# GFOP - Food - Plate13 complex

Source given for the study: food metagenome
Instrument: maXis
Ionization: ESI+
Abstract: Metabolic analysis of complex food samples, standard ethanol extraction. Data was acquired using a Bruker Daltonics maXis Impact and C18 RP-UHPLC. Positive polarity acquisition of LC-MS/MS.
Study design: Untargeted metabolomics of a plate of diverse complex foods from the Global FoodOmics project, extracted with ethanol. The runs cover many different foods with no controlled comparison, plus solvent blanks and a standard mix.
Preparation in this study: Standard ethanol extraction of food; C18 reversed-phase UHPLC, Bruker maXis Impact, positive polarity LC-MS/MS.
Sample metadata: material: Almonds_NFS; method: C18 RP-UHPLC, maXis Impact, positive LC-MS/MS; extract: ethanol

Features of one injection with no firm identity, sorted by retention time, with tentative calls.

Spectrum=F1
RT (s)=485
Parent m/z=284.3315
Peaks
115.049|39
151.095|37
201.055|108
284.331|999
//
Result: Ion formula probably C19H42N+.

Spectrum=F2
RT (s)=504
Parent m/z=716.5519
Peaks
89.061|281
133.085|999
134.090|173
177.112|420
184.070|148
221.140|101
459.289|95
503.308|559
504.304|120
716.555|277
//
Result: Ion formula probably C36H78NO12+.
Ranked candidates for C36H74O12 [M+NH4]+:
- CCCCCCCCCCCCCCOCCOCCOCCOCCOCCOCCOCCOCCOCCOCCOCCO: 0.24
- not listed: 0.76
Assigned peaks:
- m/z 89.061 C4H9O2+
- m/z 133.085 C6H13O3+
- m/z 177.112 C8H17O4+
- m/z 503.308 C22H47O12+
- m/z 504.304 C21H46NO12+
- m/z 716.555 C36H78NO12+ precursor

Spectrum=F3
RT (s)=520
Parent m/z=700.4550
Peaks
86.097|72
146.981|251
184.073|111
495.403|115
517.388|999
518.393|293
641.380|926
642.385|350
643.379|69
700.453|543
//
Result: Ion C35H68NNaO9P+, likely [M+Na]+ of C35H68NO9P; structure open.
Assigned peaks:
- m/z 86.097 C5H12N+
- m/z 146.981 C2H5NaO4P+
- m/z 641.380 C32H59NaO9P+ (C3H9N lost)
- m/z 700.453 C35H68NNaO9P+ precursor

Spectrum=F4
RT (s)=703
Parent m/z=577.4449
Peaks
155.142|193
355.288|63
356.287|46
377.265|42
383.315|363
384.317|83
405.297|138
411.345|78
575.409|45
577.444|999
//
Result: Ion formula probably C33H62NaO6+.
Assigned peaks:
- m/z 155.142 C10H19O+
- m/z 377.265 C21H38NaO4+
- m/z 405.297 C23H42NaO4+
- m/z 577.444 C33H62NaO6+ precursor

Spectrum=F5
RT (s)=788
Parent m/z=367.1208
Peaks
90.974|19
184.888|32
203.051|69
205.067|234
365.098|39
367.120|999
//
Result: [M+Na]+ of C12H24O11; probably maltitol, OCC(O)C(O)C(OC1OC(CO)C(O)C(O)C1O)C(O)CO or a near isomer. Class: Fatty Acyls.
Ranked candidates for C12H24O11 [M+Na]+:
- maltitol, OCC(O)C(O)C(OC1OC(CO)C(O)C(O)C1O)C(O)CO: 0.44
- not listed: 0.56
Assigned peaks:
- m/z 203.051 C6H12NaO6+
- m/z 205.067 C6H14NaO6+
- m/z 367.120 C12H24NaO11+ precursor
